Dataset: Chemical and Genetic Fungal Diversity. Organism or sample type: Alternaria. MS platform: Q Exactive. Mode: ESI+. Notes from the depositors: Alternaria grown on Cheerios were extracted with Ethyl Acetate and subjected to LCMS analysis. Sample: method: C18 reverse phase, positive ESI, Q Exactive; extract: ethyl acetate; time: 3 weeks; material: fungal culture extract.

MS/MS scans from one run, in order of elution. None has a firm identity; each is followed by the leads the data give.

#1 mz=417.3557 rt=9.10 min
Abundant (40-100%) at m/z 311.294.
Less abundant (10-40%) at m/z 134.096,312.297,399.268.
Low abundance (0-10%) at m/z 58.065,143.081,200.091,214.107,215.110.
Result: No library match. Tentative formulas, best first: C24H49O5+ (26% of fragment height). Fragments with one fitting formula: 143.081 C6H11N2O2+, 134.096 C9H12N+.

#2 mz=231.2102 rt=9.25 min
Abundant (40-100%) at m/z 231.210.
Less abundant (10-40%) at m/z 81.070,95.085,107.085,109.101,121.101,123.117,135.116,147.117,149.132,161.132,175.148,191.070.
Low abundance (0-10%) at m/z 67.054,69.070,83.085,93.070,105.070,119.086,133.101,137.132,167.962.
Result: Ion formula C17H27+; adduct and structure open.
Assigned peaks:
  67.054 C5H7+ (C12H20 lost)
  69.070 C5H9+ (C12H18 lost)
  81.070 C6H9+ (C11H18 lost)
  83.085 C6H11+ (C11H16 lost)
  93.070 C7H9+ (C10H18 lost)
  95.085 C7H11+ (C10H16 lost)
  105.070 C8H9+ (C9H18 lost)
  107.085 C8H11+ (C9H16 lost)
  109.101 C8H13+ (C9H14 lost)
  119.086 C9H11+ (C8H16 lost)
  121.101 C9H13+ (C8H14 lost)
  123.117 C9H15+ (C8H12 lost)
  133.101 C10H13+ (C7H14 lost)
  135.116 C10H15+ (C7H12 lost)
  137.132 C10H17+ (C7H10 lost)
  147.117 C11H15+ (C6H12 lost)
  149.132 C11H17+ (C6H10 lost)
  161.132 C12H17+ (C5H10 lost)
  175.148 C13H19+ (C4H8 lost)
  231.210 C17H27+ (precursor)

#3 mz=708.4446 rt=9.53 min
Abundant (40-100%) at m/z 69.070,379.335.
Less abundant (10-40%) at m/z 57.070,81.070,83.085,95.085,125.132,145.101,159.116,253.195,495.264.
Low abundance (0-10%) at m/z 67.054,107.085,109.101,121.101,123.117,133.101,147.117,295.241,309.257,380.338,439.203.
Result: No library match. Tentative formulas, best first: C35H67NO11P+ (96% of fragment height); C42H62NO8+ (89% of fragment height). Fragments with one fitting formula: 159.116 C12H15+, 147.117 C11H15+, 145.101 C11H13+, 133.101 C10H13+, 125.132 C9H17+, 123.117 C9H15+, 121.101 C9H13+, 109.101 C8H13+, 107.085 C8H11+, 95.085 C7H11+, 83.085 C6H11+, 81.070 C6H9+, 69.070 C5H9+, 67.054 C5H7+, 57.070 C4H9+.

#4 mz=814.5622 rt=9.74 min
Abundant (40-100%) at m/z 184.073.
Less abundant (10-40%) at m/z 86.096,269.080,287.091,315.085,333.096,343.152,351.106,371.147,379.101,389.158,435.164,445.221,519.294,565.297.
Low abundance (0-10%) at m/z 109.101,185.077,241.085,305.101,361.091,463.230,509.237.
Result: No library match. No formula scored well. Fragments with one fitting formula: 109.101 C8H13+, 86.096 C5H12N+.

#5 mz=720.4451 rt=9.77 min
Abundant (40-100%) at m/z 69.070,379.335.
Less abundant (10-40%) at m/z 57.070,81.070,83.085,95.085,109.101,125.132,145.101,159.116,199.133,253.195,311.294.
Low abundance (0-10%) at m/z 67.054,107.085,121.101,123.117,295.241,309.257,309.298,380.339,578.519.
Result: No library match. Tentative formulas, best first: C43H62NO8+ (93% of fragment height); C36H67NO11P+ (93% of fragment height). Fragments with one fitting formula: 159.116 C12H15+, 145.101 C11H13+, 125.132 C9H17+, 123.117 C9H15+, 121.101 C9H13+, 109.101 C8H13+, 107.085 C8H11+, 95.085 C7H11+, 83.085 C6H11+, 81.070 C6H9+, 69.070 C5H9+, 67.054 C5H7+, 57.070 C4H9+.

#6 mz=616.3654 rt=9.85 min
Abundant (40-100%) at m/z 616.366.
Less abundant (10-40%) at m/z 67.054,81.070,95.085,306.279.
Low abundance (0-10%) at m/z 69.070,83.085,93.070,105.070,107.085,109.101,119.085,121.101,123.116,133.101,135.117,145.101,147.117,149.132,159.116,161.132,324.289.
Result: Likely formula C30H51N5O7 ([M+Na]+, ion C30H51N5NaO7+). Class: Peptidomimetics. Another ion of the same compound would help confirm this.
Assigned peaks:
  67.054 C5H7+
  69.070 C5H9+
  81.070 C6H9+
  83.085 C6H11+
  93.070 C7H9+
  95.085 C7H11+
  105.070 C8H9+
  107.085 C8H11+
  109.101 C8H13+
  119.085 C9H11+
  121.101 C9H13+
  123.116 C9H15+
  133.101 C10H13+
  135.117 C10H15+
  145.101 C11H13+
  147.117 C11H15+
  149.132 C11H17+
  159.116 C12H15+
  161.132 C12H17+
  306.279 C20H36NO+
  324.289 C20H38NO2+
  616.366 C30H51N5NaO7+ (precursor)

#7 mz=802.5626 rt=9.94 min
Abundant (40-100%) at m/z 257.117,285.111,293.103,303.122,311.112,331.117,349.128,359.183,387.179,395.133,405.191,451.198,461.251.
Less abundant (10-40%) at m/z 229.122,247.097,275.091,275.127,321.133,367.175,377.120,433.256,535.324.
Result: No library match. No formula scored well.

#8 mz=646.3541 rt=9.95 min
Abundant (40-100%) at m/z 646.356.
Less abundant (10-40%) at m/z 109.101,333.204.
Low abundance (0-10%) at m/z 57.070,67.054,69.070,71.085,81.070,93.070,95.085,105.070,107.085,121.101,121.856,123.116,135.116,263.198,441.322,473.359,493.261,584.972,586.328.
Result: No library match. No formula scored well. Fragments with one fitting formula: 135.116 C10H15+, 123.116 C9H15+, 121.101 C9H13+, 109.101 C8H13+, 107.085 C8H11+, 105.070 C8H9+, 95.085 C7H11+, 93.070 C7H9+, 81.070 C6H9+, 71.085 C5H11+, 69.070 C5H9+, 67.054 C5H7+, 57.070 C4H9+.

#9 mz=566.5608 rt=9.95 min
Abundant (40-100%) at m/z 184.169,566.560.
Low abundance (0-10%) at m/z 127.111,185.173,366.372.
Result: Likely formula C35H71N3O2 ([M+H]+, ion C35H72N3O2+). Class: Fatty Acyls.
Assigned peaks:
  127.111 C8H15O+
  184.169 C11H22NO+
  366.372 C24H48NO+
  566.560 C35H72N3O2+ (precursor)
Ranked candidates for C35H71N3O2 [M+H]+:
  CCCCCCCCCCCCCCCCCCCC(=O)NCCCCNCCCNC(=O)CCCCCCC (in silico), p=0.14
  not listed, p=0.86

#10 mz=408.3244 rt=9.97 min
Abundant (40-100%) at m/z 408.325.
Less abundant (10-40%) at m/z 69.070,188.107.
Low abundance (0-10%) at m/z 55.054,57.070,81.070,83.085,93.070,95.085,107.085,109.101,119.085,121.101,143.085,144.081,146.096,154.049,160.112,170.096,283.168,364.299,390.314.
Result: Best ion formula, uncertain: C28H42NO+. A better scan would help confirm this.
Assigned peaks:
  55.054 C4H7+
  57.070 C4H9+
  69.070 C5H9+
  81.070 C6H9+
  83.085 C6H11+
  93.070 C7H9+
  95.085 C7H11+
  107.085 C8H11+
  109.101 C8H13+
  119.085 C9H11+
  121.101 C9H13+
  143.085 C11H11+
  144.081 C10H10N+
  146.096 C10H12N+
  160.112 C11H14N+
  170.096 C12H12N+
  188.107 C12H14NO+
  364.299 C26H38N+ (C2H4O lost)
  390.314 C28H40N+ (H2O lost)
  408.325 C28H42NO+ (precursor)

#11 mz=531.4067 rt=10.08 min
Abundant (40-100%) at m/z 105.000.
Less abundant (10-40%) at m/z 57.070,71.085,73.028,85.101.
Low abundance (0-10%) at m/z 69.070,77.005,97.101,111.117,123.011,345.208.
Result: Likely CCCCCCCCCCCCOC(=O)CCSCCC(=O)OCCCCCCC(O)CCCCC or a close isomer (C30H58O5S, [M+H]+). Class: Carboxylic acids and derivatives.
Assigned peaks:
  57.070 C4H9+
  69.070 C5H9+
  71.085 C5H11+
  73.028 C3H5O2+
  77.005 C2H5OS+
  85.101 C6H13+
  97.101 C7H13+
  105.000 C3H5O2S+
  111.117 C8H15+
  123.011 C3H7O3S+
  345.208 C18H33O4S+ (C12H26O lost)
Ranked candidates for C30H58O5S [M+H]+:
  Didodecyl 3,3'-sulphinylbispropionate, CCCCCCCCCCCCOC(=O)CC[S+]([O-])CCC(=O)OCCCCCCCCCCCC, p=0.30
  CCCCCCCCCCCCOC(=O)CCSCCC(=O)OCCCCCCC(O)CCCCC, p=0.05
  CCCCCCCCCCCCOC(=O)CCSCC(O)C(=O)OCCCCCCCCCCCC, p=0.04
  CC(C)CCCCCCCCCOC(=O)CC[S+]([O-])CCC(=O)OCCCCCCCCCC(C)C (in silico), p=0.03
  CCCCCCCCCCCCOC(=O)CCSCCC(=O)OCCCCCCCCCCCCO (in silico), p=0.03
  not listed, p=0.55

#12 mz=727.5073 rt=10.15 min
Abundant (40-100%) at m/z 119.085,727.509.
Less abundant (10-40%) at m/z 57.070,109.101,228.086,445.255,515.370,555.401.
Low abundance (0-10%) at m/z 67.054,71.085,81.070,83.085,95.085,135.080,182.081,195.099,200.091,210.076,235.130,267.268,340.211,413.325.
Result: Best ion formula, uncertain: C42H72NaO8+.
Assigned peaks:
  57.070 C4H9+
  67.054 C5H7+
  71.085 C5H11+
  81.070 C6H9+
  83.085 C6H11+
  95.085 C7H11+
  109.101 C8H13+
  119.085 C9H11+
  135.080 C9H11O+
  195.099 C9H16NaO3+
  235.130 C12H20NaO3+
  267.268 C18H35O+
  413.325 C24H45O5+
  445.255 C24H38NaO6+
  727.509 C42H72NaO8+ (precursor)

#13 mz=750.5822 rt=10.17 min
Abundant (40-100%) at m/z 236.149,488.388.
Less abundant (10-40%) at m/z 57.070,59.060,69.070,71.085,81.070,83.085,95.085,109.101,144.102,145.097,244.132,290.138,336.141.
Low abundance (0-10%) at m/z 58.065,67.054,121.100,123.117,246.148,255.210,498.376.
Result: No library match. No formula scored well. Fragments with one fitting formula: 145.097 C6H13N2O2+, 144.102 C7H14NO2+, 123.117 C9H15+, 121.100 C9H13+, 109.101 C8H13+, 95.085 C7H11+, 83.085 C6H11+, 81.070 C6H9+, 71.085 C5H11+, 69.070 C5H9+, 67.054 C5H7+, 59.060 C2H7N2+, 58.065 C3H8N+, 57.070 C4H9+.

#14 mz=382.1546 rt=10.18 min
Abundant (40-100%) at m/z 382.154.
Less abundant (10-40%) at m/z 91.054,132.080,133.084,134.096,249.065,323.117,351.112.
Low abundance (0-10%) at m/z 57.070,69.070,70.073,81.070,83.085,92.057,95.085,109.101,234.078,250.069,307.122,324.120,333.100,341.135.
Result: Likely Benzomalvin-A, CN1C(=O)c2ccccc2-n2c(nc3ccccc3c2=O)C1Cc1ccccc1 or a close isomer (C24H19N3O2, [M+H]+). Class: Pyrimidodiazepines.
Assigned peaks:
  57.070 C4H9+
  69.070 C5H9+
  81.070 C6H9+
  83.085 C6H11+
  91.054 C7H7+
  95.085 C7H11+
  132.080 C9H10N+
  134.096 C9H12N+
  234.078 C15H10N2O+•
  249.065 C15H9N2O2+ (C9H11N lost)
  307.122 C22H15N2+ (C2H5NO2 lost)
  323.117 C22H15N2O+ (C2H5NO lost)
  333.100 C23H13N2O+ (CH7NO lost)
  351.112 C23H15N2O2+ (CH5N lost)
  382.154 C24H20N3O2+ (precursor)
Ranked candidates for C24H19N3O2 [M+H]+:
  Benzomalvin-A, CN1C(=O)c2ccccc2-n2c(nc3ccccc3c2=O)C1Cc1ccccc1, p=0.46
  not listed, p=0.54

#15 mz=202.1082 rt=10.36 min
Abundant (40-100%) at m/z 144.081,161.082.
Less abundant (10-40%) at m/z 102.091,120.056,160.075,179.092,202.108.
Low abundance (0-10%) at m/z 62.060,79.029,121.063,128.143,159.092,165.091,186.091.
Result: Ion formula C10H12N5+; adduct and structure open.
